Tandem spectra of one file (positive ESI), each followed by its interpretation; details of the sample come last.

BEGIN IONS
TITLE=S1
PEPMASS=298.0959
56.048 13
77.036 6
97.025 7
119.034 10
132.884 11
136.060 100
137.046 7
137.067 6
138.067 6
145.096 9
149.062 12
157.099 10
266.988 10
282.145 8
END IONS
C11H16N5O3S+; most likely C11H15N5O3S as [M+H]+. No structure assigned. It comes off at 2.3 min.
Fragment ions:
- m/z 145.096 C6H13N2O2+
- m/z 138.067 C6H8N3O+
- m/z 137.046 C5H5N4O+
- m/z 119.034 C5H3N4+

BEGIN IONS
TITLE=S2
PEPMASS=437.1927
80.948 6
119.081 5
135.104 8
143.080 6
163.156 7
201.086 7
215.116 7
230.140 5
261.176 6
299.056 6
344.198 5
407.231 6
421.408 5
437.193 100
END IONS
Composition C24H30NaO6+; not identified further. Another ion of the same compound would help confirm this. It comes off at 5.6 min.

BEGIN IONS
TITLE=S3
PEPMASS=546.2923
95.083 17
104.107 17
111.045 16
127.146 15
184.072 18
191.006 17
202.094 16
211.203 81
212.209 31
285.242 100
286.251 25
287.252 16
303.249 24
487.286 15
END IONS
Ion formula probably C23H48NO11S+. A better scan would help confirm this. It comes off at 5.9 min.

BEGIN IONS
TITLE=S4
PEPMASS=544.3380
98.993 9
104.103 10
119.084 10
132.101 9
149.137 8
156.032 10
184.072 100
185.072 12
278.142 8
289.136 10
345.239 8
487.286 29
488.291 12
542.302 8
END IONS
C28H51NO7P+; most likely C28H50NO7P as [M+H]+. No structure assigned. Likely class: Glycerophospholipids. It comes off at 6.0 min.
Fragment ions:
- m/z 184.072 C5H15NO4P+
- m/z 132.101 C6H14NO2+

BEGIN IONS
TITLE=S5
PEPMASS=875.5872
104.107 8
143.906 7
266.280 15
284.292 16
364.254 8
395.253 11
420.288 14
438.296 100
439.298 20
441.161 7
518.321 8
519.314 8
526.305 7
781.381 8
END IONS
Ion formula probably C42H89N2O12P2+. Another ion of the same compound would help confirm this. It comes off at 6.4 min.
Fragment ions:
- m/z 526.305 C24H50NO7P2+
- m/z 438.296 C21H45NO6P+
- m/z 104.107 C5H14NO+

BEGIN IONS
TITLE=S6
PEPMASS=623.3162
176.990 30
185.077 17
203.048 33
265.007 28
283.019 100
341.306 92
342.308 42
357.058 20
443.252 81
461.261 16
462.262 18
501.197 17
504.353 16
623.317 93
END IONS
Likely the lipid LPI 18:0 (C27H53O12P, [M+Na]+). It comes off at 7.1 min.
Fragment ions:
- m/z 623.317 precursor
- m/z 443.252 C21H41NaO6P+
- m/z 341.306 C21H41O3+
- m/z 265.007 C6H11NaO8P+
- m/z 185.077 C7H14NaO4+

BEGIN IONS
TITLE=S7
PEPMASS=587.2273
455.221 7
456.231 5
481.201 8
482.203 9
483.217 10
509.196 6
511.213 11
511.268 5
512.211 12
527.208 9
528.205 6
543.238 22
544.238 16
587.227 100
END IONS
Mass differences fit CO2 to 543.238, C2H4O2 to 527.208. It comes off at 7.3 min.

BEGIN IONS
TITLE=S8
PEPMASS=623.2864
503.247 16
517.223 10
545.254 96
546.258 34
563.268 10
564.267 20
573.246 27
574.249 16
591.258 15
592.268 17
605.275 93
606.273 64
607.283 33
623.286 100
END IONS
Ion formula probably C36H39N4O6+. Likely class: Tetrapyrroles and derivatives. It comes off at 8.5 min.
Fragment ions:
- m/z 623.286 precursor
- m/z 605.275 C36H37N4O5+ (H2O lost)
- m/z 591.258 C35H35N4O5+ (CH4O lost)
- m/z 573.246 C35H33N4O4+ (CH6O2 lost)
- m/z 563.268 C34H35N4O4+ (C2H4O2 lost)
- m/z 545.254 C34H33N4O3+ (C2H6O3 lost)
- m/z 517.223 C32H29N4O3+
- m/z 503.247 C32H31N4O2+
Possible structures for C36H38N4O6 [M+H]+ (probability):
- 19% COC(=O)CCC1=C(C)C2=NC1=CC1=NC(=CC3=NC(=Cc4[nH]c(c(=C(C)O)c4C)=C2)C(C(C)=O)=C3C)C(C)=C1CCC(=O)OC
- 5% C=Cc1c(C)c2cc3nc(c(CC(=O)OC)c4nc(cc5[nH]c(cc1[nH]2)c(C)c5CC)C(C)=C4C(=O)O)C(=CCC(=O)OC)C3C
- 5% C=CC1=C(C)c2cc3nc(c(CC(=O)OC)c4[nH]c(cc5[nH]c(cc1n2)c(C)c5CC)c(C)c4C(=O)O)C(C=CC(=O)OC)C3C
- 71% none of these

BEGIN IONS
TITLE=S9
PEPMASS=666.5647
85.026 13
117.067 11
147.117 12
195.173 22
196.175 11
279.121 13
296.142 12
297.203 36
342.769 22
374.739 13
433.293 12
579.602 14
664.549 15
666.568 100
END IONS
Ion formula probably C40H76NO6+. Much of the strong signal is not assigned to this ion. It comes off at 8.8 min.

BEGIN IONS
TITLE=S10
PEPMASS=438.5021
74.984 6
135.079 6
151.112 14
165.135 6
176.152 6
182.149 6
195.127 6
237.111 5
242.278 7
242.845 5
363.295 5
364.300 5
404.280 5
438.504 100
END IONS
Ion formula probably C30H64N+. A better scan would help confirm this. It comes off at 8.9 min.

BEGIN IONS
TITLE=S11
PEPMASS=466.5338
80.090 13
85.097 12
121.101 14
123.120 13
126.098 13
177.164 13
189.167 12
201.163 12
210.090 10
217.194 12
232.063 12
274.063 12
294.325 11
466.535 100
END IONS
Ion formula probably C32H68N+. It comes off at 9.2 min.

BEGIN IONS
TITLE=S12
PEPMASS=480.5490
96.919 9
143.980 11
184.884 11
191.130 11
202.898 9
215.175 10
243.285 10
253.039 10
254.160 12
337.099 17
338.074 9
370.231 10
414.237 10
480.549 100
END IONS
Ion formula probably C33H70N+. A better scan would help confirm this. It comes off at 9.6 min.

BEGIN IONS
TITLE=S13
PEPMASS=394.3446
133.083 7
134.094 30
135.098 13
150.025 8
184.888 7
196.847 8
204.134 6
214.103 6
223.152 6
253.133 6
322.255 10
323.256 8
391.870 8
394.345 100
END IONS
Composition C28H44N+; not identified further. A better scan would help confirm this. It comes off at 9.8 min.

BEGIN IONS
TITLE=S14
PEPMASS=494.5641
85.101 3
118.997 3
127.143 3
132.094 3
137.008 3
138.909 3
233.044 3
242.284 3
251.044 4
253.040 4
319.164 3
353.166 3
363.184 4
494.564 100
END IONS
Ion formula probably C34H72N+. A better scan would help confirm this. It comes off at 9.8 min.

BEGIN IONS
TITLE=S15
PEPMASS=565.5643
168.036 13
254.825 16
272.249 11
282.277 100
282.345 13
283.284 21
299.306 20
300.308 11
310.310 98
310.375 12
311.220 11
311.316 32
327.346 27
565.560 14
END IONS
Composition C36H73N2O2+; not identified further. A better scan would help confirm this. It comes off at 10.5 min.

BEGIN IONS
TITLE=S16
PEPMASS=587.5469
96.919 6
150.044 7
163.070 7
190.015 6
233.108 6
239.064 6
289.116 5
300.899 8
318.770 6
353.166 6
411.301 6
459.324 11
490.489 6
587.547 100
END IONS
Composition C36H72N2NaO2+; not identified further. Another ion of the same compound would help confirm this. It comes off at 10.5 min.

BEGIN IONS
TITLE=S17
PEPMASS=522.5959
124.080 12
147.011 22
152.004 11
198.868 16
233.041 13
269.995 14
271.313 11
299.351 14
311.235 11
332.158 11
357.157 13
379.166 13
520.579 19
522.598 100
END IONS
Ion formula probably C36H76N+. Much of the strong signal is not assigned to this ion. It comes off at 10.7 min.

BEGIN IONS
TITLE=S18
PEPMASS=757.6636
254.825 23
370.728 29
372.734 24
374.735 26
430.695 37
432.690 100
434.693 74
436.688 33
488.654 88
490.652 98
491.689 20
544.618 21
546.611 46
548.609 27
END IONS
Ion formula probably C47H90NaO5+. Another ion of the same compound would help confirm this. Much of the strong signal is not assigned to this ion. It comes off at 10.8 min.

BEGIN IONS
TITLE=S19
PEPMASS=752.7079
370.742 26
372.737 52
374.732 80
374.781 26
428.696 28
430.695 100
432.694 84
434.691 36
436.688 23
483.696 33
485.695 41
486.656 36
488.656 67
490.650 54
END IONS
Ion formula probably C47H94NO5+. A better scan would help confirm this. Much of the strong signal is not assigned to this ion. It comes off at 10.8 min.

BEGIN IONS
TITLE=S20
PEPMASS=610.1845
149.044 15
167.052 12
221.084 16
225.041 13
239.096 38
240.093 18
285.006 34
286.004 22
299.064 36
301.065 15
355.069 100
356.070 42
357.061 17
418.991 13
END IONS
Reads as siloxane background ion. A better scan would help confirm this. It comes off at 10.9 min.

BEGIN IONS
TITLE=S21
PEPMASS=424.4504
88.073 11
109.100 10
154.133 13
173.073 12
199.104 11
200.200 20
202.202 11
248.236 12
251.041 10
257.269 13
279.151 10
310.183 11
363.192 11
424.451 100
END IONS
Ion formula probably C28H58NO+. It comes off at 11.0 min.

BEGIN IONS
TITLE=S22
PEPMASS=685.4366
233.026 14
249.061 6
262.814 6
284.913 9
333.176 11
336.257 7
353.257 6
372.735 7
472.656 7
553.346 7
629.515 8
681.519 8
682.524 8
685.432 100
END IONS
Composition C42H63NaO4P+; not identified further. Another ion of the same compound would help confirm this. It comes off at 11.1 min.

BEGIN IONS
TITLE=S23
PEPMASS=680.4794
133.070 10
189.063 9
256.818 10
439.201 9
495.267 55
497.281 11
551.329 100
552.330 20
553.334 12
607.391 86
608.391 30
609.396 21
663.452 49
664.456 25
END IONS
Ion formula probably C42H67NO4P+. Likely class: Organic phosphoric acids and derivatives. It comes off at 11.1 min.
Fragment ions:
- m/z 663.452 C42H64O4P+ (NH3 lost)
- m/z 608.391 C37H55NO4P+ (C5H12 lost)
- m/z 607.391 C38H56O4P+ (C4H11N lost)
- m/z 551.329 C34H48O4P+
- m/z 497.281 C30H42O4P+
- m/z 495.267 C30H40O4P+
- m/z 439.201 C26H32O4P+

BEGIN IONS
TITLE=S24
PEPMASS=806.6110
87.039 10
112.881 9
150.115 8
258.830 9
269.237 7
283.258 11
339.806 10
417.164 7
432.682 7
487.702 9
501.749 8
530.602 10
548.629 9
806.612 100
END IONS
Ion formula probably C45H85NNaO9+. Another ion of the same compound would help confirm this. It comes off at 11.3 min.

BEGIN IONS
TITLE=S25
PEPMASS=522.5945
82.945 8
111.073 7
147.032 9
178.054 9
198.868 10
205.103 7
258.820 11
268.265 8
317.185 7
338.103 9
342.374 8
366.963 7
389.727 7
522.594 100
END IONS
Ion formula probably C36H76N+. A better scan would help confirm this. It comes off at 12.6 min.

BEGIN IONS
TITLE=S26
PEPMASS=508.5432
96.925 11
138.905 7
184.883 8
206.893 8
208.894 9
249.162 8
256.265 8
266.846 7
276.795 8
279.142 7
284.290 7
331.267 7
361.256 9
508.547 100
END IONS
Ion formula probably C34H70NO+. A better scan would help confirm this. It comes off at 12.6 min.

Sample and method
Source: Porites
MS platform: maXis
Study design: Coral (Porites) samples were collected to allow 3D visualization of the coral metabolome.
Material: coral tissue
Study: 3D Coral Metabolomics
Accession: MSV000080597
